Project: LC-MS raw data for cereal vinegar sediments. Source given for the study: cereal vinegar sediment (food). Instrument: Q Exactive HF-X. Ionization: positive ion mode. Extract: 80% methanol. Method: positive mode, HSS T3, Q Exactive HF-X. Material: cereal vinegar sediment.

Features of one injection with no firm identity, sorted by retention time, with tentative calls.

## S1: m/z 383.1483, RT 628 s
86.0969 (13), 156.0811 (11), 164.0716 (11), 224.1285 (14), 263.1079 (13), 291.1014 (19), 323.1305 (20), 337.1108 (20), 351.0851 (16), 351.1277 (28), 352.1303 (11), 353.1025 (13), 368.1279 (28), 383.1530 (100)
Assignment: Likely metal adduct ion.

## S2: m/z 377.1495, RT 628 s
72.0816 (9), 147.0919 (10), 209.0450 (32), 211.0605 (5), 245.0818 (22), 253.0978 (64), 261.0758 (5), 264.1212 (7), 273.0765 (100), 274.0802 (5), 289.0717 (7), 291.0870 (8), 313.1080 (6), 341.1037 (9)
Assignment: Fragments with one fitting formula: 147.0919 C9H11N2+, 72.0816 C4H10N+.

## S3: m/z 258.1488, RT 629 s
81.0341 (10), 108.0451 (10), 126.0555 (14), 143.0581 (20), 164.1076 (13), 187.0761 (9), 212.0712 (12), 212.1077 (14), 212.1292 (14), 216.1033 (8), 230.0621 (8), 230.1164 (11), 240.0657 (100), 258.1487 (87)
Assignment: Neutral losses: C2H6O to 212.1077. Fragments with one fitting formula: 164.1076 C10H14NO+, 126.0555 C6H8NO2+, 108.0451 C6H6NO+, 81.0341 C5H5O+.
